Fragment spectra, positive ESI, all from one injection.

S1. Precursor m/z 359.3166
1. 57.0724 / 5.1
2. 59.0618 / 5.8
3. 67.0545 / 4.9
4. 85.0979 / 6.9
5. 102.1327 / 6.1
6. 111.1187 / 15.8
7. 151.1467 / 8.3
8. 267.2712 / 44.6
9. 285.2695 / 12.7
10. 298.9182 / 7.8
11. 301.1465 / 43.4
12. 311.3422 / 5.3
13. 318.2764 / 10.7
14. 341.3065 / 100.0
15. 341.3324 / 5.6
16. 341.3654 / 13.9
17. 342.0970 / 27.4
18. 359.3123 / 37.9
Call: A weak lead: MG 18:0, C21H42O4, [M+H]+. Elutes at 3.7 min.

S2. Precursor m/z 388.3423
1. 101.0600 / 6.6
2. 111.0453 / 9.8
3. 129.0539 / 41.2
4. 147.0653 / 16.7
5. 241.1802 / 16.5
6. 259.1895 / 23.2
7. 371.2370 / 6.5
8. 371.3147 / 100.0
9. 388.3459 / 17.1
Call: [M+NH4]+ of C22H42O4; best candidate, uncertain: Di(2-ethylhexyl) adipate, CCCCC(CC)COC(=O)CCCCC(=O)OCC(CC)CCCC. (p = 0.63). Elutes at 3.7 min.
Chance of each structure for C22H42O4 [M+NH4]+: Di(2-ethylhexyl) adipate, CCCCC(CC)COC(=O)CCCCC(=O)OCC(CC)CCCC (63%); Dioctyl adipate, CCCCCCCCOC(=O)CCCCC(=O)OCCCCCCCC (7%); none of these (30%)

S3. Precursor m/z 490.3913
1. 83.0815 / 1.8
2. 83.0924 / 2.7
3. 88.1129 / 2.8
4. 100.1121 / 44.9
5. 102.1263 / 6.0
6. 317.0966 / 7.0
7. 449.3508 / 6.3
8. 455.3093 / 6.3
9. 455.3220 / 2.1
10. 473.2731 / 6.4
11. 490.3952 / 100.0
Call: Ranked ion formulas (unconfirmed): C30H52NO4+ 0.30. Low-mass fragments fit 100.1121 C6H14N+, 88.1129 C5H14N+. Elutes at 3.7 min.

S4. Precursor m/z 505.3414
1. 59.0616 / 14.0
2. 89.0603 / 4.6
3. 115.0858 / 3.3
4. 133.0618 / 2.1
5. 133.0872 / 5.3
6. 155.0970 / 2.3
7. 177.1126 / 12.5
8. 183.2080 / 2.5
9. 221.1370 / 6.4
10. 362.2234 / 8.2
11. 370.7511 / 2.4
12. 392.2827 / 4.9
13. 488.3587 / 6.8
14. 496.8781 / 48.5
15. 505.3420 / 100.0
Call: Low-mass fragments fit 115.0858 C5H11N2O+, 89.0603 C4H9O2+. Elutes at 3.7 min.

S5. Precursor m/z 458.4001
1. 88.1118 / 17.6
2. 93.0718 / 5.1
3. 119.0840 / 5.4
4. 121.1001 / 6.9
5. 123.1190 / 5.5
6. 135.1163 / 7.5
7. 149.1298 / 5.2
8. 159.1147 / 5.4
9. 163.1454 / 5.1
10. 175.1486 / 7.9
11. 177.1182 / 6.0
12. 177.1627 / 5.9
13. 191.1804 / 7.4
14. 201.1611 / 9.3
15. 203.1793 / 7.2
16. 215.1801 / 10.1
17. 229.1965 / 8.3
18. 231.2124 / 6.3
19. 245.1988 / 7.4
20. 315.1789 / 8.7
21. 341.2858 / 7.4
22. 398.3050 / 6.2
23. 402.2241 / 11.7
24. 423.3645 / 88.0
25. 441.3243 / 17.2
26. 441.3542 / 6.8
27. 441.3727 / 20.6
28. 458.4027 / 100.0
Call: Losses from the precursor: NH3 to 441.3727. Low-mass fragments fit 135.1163 C10H15+, 88.1118 C5H14N+. Elutes at 3.8 min.

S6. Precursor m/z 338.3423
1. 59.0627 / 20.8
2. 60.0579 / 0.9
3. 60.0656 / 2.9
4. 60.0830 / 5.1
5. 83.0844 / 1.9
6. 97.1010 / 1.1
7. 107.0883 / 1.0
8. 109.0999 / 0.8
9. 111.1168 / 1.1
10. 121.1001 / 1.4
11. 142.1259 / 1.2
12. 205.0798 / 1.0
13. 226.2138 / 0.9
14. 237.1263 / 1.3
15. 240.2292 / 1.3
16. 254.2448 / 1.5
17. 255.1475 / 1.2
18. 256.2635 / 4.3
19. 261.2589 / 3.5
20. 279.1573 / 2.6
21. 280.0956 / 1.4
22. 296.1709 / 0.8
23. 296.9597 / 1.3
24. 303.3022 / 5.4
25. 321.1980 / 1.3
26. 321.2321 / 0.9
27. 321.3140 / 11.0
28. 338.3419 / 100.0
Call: Ion formula C22H44NO+; adduct and structure open. Elutes at 3.8 min.

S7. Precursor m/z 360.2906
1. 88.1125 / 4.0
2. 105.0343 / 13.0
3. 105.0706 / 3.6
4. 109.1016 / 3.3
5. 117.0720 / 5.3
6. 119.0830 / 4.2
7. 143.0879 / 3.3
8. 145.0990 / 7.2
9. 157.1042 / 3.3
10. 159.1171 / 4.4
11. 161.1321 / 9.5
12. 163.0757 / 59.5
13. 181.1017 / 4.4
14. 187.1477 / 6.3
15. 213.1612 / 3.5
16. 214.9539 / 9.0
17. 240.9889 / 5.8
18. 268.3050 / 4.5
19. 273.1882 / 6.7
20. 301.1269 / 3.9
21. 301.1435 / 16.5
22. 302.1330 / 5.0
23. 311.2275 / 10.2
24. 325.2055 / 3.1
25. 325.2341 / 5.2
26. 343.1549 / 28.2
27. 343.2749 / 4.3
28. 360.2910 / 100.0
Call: Peaks explained: 187.1477 C14H19+, 181.1017 C14H13+, 163.0757 C10H11O2+, 161.1321 C12H17+, 159.1171 C12H15+, 105.0343 C7H5O+. Ion formula probably C23H38NO2+. (p = 0.80). Elutes at 3.8 min.

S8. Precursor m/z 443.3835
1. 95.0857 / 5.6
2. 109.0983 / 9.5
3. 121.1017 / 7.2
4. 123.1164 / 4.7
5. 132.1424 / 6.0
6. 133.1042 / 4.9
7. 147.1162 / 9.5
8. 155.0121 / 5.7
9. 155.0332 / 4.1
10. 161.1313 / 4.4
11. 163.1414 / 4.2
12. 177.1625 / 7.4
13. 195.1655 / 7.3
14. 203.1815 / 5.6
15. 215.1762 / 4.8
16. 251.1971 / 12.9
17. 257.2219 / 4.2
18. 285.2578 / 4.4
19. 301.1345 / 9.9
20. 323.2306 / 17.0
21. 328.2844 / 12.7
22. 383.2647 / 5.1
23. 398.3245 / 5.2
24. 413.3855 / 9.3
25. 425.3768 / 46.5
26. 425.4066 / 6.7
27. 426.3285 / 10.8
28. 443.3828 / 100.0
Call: Losses from the precursor: C2H7N to 398.3245. Low-mass fragments fit 147.1162 C11H15+, 123.1164 C9H15+, 121.1017 C9H13+, 95.0857 C7H11+. Elutes at 3.9 min.

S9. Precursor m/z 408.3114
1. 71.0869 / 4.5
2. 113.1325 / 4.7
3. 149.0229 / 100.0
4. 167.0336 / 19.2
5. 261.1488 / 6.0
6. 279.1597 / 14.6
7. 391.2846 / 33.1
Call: C24H42NO4+; most likely C24H38O4 as [M+NH4]+. No structure assigned. Likely class: Benzene and substituted derivatives. (p = 0.87). Elutes at 4.1 min.
Chance of each structure for C24H38O4 [M+NH4]+: Bis(2-ethylhexyl) terephthalate, CCCCC(CC)COC(=O)c1ccc(C(=O)OCC(CC)CCCC)cc1 (30%); bis(2-ethylhexyl) benzene-1,3-dicarboxylate, CCCCC(CC)COC(=O)c1cccc(C(=O)OCC(CC)CCCC)c1 (9%); dioctyl benzene-1,4-dicarboxylate, CCCCCCCCOC(=O)c1ccc(C(=O)OCCCCCCCC)cc1 (6%); bis(6-methylheptyl) benzene-1,3-dicarboxylate, CC(C)CCCCCOC(=O)c1cccc(C(=O)OCCCCCC(C)C)c1 (4%); dioctyl benzene-1,3-dicarboxylate, CCCCCCCCOC(=O)c1cccc(C(=O)OCCCCCCCC)c1 (4%); none of these (47%)

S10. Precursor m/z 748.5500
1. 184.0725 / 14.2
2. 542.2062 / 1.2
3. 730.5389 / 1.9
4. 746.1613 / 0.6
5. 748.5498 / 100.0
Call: Peaks explained: 730.5389 C40H77NO8P+, 184.0725 C5H15NO4P+. C40H79NO9P+; most likely C40H78NO9P as [M+H]+. No structure assigned. Likely class: Glycerophospholipids. (p = 0.81). Elutes at 4.1 min.

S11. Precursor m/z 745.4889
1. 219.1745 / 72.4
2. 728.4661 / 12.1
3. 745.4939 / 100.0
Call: Fragments: 728.4661 C44H62N3O6+, 219.1745 C15H23O+. [M+NH4]+ of C44H61N3O6; best candidate, uncertain: CC(C)(C)c1cc(Cn2c(=O)n(Cc3cc(C(C)(C)C)c(O)c(C(C)(C)C)c3)c(=O)n(Cc3cc(C(C)(C)C)c(O)c(C(C)(C)C)c3)c2=O)ccc1O. Likely class: Benzene and substituted derivatives. (p = 0.67). Elutes at 4.2 min.
Chance of each structure for C44H61N3O6 [M+NH4]+: CC(C)(C)c1cc(Cn2c(=O)n(Cc3cc(C(C)(C)C)c(O)c(C(C)(C)C)c3)c(=O)n(Cc3cc(C(C)(C)C)c(O)c(C(C)(C)C)c3)c2=O)ccc1O (67%); none of these (33%)

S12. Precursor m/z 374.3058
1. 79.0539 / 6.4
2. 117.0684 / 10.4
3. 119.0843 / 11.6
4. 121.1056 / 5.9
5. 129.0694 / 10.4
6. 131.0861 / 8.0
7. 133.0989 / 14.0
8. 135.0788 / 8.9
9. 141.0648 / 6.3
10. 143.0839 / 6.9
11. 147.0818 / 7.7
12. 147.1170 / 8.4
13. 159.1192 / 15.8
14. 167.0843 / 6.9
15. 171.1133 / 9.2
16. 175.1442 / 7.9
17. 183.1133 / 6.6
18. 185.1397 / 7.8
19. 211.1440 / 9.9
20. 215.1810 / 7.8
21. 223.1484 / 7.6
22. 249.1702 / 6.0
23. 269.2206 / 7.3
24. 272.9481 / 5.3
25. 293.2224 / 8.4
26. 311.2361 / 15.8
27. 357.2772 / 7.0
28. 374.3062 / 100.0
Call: Losses from the precursor: NH3 to 357.2772. Low-mass fragments fit 147.1170 C11H15+, 131.0861 C10H11+, 129.0694 C10H9+, 79.0539 C6H7+. Elutes at 4.3 min.

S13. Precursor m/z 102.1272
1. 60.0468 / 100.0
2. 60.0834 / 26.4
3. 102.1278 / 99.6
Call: Ion formula probably C6H16N+. Elutes at 4.4 min.

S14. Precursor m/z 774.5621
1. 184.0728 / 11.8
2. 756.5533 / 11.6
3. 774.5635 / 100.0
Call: A weak lead: PC 34:2;O, C42H80NO9P, [M+H]+. This scan alone may not settle the call. (p = 0.70). Elutes at 4.4 min.

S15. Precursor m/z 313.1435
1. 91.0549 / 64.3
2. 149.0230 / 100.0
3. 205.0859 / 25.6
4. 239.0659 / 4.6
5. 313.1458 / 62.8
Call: Ranked ion formulas (unconfirmed): C19H21O4+ 0.86; C12H26O7P+ 0.08. If right, neutral C19H20O4, [M+H]+. Low-mass fragments fit 91.0549 C7H7+. Often a marker: 91.0549 (benzyl or tropylium); isomers are possible. Elutes at 4.4 min.

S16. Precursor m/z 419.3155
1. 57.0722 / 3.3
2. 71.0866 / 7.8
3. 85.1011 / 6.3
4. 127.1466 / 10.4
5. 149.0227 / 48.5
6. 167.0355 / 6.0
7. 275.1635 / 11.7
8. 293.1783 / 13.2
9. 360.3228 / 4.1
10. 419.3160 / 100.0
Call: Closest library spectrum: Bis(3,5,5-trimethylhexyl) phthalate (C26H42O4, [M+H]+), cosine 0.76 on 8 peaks; too weak to name it. Ranked ion formulas (unconfirmed): C26H43O4+ 0.09. Low-mass fragments fit 85.1011 C6H13+. Elutes at 4.5 min.

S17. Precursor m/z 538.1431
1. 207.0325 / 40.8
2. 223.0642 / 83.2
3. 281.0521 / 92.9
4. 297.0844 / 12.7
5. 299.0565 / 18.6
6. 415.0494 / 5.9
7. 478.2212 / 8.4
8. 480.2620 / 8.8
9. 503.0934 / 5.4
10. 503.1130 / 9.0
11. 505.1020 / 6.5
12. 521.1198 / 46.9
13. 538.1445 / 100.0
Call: Reads as siloxane background ion. (p = 0.95). Elutes at 4.5 min.

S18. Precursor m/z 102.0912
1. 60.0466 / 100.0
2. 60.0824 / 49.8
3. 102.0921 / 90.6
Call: Ion formula probably C5H12NO+. Elutes at 4.5 min.

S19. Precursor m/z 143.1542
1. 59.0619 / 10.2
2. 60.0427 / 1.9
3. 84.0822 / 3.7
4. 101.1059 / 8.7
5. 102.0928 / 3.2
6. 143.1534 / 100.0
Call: Ion formula probably C8H19N2+. This spectrum alone may not be enough to confirm it. Elutes at 4.5 min.

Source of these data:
Sample metadata: method: positive mode QTOF lipidomics; run type: pooled QC
Dataset: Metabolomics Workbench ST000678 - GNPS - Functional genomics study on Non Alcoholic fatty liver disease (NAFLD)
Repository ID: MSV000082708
